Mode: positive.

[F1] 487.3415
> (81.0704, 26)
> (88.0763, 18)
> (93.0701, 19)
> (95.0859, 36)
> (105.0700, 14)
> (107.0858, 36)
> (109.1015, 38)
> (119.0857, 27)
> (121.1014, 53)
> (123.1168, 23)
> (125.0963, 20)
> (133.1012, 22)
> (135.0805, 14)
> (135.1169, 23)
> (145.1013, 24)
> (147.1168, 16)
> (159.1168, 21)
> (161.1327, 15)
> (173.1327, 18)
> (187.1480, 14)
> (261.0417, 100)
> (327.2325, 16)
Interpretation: Low-mass fragments fit 173.1327 C13H17+, 161.1327 C12H17+, 159.1168 C12H15+, 145.1013 C11H13+, 125.0963 C8H13O+, 119.0857 C9H11+, 109.1015 C8H13+, 107.0858 C8H11+, 105.0700 C8H9+, 95.0859 C7H11+, 93.0701 C7H9+, 88.0763 C4H10NO+, 81.0704 C6H9+. Formula: undetermined. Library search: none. RT 3.7 min.

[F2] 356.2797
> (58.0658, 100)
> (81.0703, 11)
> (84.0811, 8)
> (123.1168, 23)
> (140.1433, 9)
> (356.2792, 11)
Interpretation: Low-mass fragments fit 140.1433 C9H18N+, 84.0811 C5H10N+, 81.0703 C6H9+, 58.0658 C3H8N+. Formula: undetermined. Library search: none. RT 3.7 min.

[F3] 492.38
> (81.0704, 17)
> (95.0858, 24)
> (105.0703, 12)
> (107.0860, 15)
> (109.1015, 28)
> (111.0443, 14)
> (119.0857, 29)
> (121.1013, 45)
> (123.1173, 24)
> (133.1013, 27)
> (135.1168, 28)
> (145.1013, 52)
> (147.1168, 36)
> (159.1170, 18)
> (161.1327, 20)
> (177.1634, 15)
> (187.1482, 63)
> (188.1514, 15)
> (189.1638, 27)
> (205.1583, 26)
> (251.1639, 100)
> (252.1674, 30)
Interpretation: Low-mass fragments fit 161.1327 C12H17+, 159.1170 C12H15+, 145.1013 C11H13+, 119.0857 C9H11+, 111.0443 C6H7O2+, 109.1015 C8H13+, 107.0860 C8H11+, 105.0703 C8H9+, 95.0858 C7H11+, 81.0704 C6H9+. Formula: undetermined. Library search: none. RT 3.7 min.

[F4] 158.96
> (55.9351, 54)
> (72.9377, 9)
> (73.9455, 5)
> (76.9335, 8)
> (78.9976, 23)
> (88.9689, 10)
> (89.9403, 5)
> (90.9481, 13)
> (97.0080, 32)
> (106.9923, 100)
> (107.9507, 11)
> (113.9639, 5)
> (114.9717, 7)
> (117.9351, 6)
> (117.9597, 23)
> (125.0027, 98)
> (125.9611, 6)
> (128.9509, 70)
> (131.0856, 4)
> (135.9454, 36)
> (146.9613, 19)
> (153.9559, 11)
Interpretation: Likely inorganic or metal-containing ion. Estimated probability 0.80. RT 3.7 min.

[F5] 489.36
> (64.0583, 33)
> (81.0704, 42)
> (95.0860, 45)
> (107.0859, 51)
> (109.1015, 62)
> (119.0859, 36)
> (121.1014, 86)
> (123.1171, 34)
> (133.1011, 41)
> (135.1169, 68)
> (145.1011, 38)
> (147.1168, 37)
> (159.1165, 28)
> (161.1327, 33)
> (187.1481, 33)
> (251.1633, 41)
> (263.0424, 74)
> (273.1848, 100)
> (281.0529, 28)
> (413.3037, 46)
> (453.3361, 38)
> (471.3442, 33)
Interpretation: Low-mass fragments fit 161.1327 C12H17+, 159.1165 C12H15+, 145.1011 C11H13+, 119.0859 C9H11+, 109.1015 C8H13+, 107.0859 C8H11+, 95.0860 C7H11+, 81.0704 C6H9+. Formula: undetermined. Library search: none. RT 3.7 min.

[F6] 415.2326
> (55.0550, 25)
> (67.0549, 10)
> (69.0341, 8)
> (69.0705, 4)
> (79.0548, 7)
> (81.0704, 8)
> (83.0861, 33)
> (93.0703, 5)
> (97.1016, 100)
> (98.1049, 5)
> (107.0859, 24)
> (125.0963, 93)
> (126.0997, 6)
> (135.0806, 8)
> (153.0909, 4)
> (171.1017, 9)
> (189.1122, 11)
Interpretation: Low-mass fragments fit 125.0963 C8H13O+, 107.0859 C8H11+, 97.1016 C7H13+, 93.0703 C7H9+, 83.0861 C6H11+, 81.0704 C6H9+, 79.0548 C6H7+, 69.0341 C4H5O+, 67.0549 C5H7+, 55.0550 C4H7+. Formula: undetermined. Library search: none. RT 3.7 min.

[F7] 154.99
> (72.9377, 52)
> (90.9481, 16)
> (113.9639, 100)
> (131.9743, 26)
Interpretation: Likely inorganic or metal-containing ion. Estimated probability 0.80. RT 3.7 min.

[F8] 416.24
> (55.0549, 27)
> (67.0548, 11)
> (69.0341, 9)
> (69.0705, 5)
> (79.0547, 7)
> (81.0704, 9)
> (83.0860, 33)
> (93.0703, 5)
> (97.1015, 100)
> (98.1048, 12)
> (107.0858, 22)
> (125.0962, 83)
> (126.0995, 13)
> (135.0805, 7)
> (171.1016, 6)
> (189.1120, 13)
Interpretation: Low-mass fragments fit 107.0858 C8H11+, 97.1015 C7H13+, 93.0703 C7H9+, 83.0860 C6H11+, 81.0704 C6H9+, 79.0547 C6H7+, 69.0341 C4H5O+, 67.0548 C5H7+, 55.0549 C4H7+. Formula: undetermined. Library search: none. RT 3.7 min.

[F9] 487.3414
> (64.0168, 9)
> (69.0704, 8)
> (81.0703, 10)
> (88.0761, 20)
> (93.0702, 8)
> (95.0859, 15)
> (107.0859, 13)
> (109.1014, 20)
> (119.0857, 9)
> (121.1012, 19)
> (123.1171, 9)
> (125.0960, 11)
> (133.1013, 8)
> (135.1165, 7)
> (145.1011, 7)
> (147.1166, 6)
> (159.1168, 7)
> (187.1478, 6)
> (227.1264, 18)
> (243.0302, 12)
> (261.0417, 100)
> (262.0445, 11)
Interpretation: Low-mass fragments fit 159.1168 C12H15+, 145.1011 C11H13+, 119.0857 C9H11+, 109.1014 C8H13+, 107.0859 C8H11+, 95.0859 C7H11+, 93.0702 C7H9+, 88.0761 C4H10NO+, 81.0703 C6H9+, 69.0704 C5H9+. Formula: undetermined. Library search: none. RT 3.7 min.

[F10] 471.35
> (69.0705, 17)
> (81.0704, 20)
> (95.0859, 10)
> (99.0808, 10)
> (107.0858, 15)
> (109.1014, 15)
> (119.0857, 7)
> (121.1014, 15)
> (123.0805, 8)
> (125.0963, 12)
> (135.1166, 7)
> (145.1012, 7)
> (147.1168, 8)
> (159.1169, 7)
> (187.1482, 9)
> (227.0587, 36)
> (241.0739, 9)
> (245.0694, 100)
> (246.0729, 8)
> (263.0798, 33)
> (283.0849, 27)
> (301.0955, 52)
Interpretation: Low-mass fragments fit 159.1169 C12H15+, 145.1012 C11H13+, 125.0963 C8H13O+, 119.0857 C9H11+, 109.1014 C8H13+, 107.0858 C8H11+, 99.0808 C6H11O+, 95.0859 C7H11+, 81.0704 C6H9+, 69.0705 C5H9+. Formula: undetermined. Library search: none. RT 3.7 min.

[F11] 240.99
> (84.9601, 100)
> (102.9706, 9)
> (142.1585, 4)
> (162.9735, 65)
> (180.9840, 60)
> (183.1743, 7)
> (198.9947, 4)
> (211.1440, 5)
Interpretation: Likely inorganic or metal-containing ion. Estimated probability 0.80. RT 3.7 min.

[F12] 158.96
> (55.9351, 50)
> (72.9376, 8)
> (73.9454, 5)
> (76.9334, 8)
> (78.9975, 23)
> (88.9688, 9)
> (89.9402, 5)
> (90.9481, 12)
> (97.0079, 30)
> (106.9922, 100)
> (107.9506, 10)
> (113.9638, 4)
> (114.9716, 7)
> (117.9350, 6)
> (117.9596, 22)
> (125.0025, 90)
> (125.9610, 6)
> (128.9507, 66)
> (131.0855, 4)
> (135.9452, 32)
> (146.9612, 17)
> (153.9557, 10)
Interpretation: Likely inorganic or metal-containing ion. Estimated probability 0.80. RT 3.7 min.

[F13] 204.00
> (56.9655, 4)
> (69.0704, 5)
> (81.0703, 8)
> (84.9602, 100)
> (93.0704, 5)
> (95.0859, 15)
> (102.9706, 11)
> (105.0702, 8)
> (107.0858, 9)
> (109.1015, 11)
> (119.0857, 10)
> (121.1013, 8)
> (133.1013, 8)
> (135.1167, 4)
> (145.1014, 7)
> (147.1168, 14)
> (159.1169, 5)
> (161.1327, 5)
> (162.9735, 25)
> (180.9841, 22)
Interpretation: Reads as calcium adduct ion (CaC5H10NO3S+). Estimated probability 0.53. RT 3.8 min.

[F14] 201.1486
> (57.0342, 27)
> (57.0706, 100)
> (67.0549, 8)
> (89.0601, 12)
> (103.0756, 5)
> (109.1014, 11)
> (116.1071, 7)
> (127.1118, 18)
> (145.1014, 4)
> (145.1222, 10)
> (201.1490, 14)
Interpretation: Low-mass fragments fit 109.1014 C8H13+, 103.0756 C5H11O2+, 89.0601 C4H9O2+, 67.0549 C5H7+, 57.0706 C4H9+, 57.0342 C3H5O+. Formula: undetermined. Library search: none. RT 3.8 min.

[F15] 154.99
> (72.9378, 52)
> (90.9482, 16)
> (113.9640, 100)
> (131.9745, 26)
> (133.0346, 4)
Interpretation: Likely inorganic or metal-containing ion. Estimated probability 0.80. RT 3.8 min.

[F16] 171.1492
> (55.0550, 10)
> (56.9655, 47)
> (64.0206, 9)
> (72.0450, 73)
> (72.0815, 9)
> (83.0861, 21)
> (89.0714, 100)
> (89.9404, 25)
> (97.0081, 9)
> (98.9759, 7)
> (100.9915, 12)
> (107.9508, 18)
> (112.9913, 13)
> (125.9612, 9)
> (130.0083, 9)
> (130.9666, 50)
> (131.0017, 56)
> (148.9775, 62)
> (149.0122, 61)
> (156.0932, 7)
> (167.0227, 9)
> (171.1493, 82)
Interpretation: Low-mass fragments fit 89.0714 C3H9N2O+, 83.0861 C6H11+, 72.0815 C4H10N+, 72.0450 C3H6NO+, 55.0550 C4H7+. Formula: undetermined. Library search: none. RT 3.8 min.

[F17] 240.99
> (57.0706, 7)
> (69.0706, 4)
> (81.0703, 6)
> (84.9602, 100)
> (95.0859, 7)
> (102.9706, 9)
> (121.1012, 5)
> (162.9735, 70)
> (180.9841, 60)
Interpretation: Likely inorganic or metal-containing ion. Estimated probability 0.80. RT 3.8 min.

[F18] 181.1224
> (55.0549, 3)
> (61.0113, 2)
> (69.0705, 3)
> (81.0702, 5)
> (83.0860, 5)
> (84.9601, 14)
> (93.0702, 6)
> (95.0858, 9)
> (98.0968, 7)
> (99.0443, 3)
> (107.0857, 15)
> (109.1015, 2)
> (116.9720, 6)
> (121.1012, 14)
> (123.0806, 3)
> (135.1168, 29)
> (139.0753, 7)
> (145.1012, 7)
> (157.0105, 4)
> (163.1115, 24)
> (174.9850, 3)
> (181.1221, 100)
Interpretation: Low-mass fragments fit 123.0806 C8H11O+, 109.1015 C8H13+, 107.0857 C8H11+, 99.0443 C5H7O2+, 95.0858 C7H11+, 93.0702 C7H9+, 83.0860 C6H11+, 81.0702 C6H9+, 69.0705 C5H9+, 55.0549 C4H7+. Formula: undetermined. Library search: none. RT 3.8 min.

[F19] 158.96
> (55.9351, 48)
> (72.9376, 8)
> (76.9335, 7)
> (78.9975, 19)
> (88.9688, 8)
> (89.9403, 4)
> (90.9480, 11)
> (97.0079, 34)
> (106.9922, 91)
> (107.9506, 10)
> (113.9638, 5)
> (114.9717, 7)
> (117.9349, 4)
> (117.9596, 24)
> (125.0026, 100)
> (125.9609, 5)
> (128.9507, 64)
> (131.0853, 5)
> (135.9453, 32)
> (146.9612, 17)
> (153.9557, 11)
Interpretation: Likely inorganic or metal-containing ion. Estimated probability 0.80. RT 3.8 min.

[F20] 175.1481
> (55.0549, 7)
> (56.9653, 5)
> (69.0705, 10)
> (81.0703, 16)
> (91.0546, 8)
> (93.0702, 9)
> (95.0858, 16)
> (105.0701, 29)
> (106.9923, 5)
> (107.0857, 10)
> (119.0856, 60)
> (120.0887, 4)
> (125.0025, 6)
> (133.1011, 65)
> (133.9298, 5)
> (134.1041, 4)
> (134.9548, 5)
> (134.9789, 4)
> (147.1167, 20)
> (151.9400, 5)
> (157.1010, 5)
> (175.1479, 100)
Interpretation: Low-mass fragments fit 119.0856 C9H11+, 107.0857 C8H11+, 105.0701 C8H9+, 95.0858 C7H11+, 93.0702 C7H9+, 91.0546 C7H7+, 81.0703 C6H9+, 69.0705 C5H9+, 55.0549 C4H7+. Formula: undetermined. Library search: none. RT 3.8 min.

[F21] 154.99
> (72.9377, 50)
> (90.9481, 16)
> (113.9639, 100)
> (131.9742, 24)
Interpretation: Likely inorganic or metal-containing ion. Estimated probability 0.80. RT 3.8 min.

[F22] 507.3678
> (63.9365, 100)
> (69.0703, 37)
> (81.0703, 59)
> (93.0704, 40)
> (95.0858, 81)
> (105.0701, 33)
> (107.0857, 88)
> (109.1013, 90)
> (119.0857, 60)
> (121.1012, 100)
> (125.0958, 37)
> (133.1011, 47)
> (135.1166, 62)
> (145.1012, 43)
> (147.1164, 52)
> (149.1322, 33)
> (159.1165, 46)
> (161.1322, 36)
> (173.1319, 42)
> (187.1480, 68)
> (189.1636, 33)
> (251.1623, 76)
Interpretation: Low-mass fragments fit 161.1322 C12H17+, 159.1165 C12H15+, 149.1322 C11H17+, 145.1012 C11H13+, 119.0857 C9H11+, 109.1013 C8H13+, 107.0857 C8H11+, 105.0701 C8H9+, 95.0858 C7H11+, 93.0704 C7H9+, 81.0703 C6H9+, 69.0703 C5H9+. Formula: undetermined. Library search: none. RT 3.8 min.

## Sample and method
Sample origin: Euphorbiaceae
Mass spectrometer: Q-Exactive Plus
Preparation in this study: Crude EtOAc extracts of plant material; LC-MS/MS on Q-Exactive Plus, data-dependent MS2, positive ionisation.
Setting: New Caledonia
Material: plant crude extract
Method: Q-Exactive Plus, ddMS2, positive mode
Extract: ethyl acetate
Title: New Caledonian Euphorbiaceae part2
Accession: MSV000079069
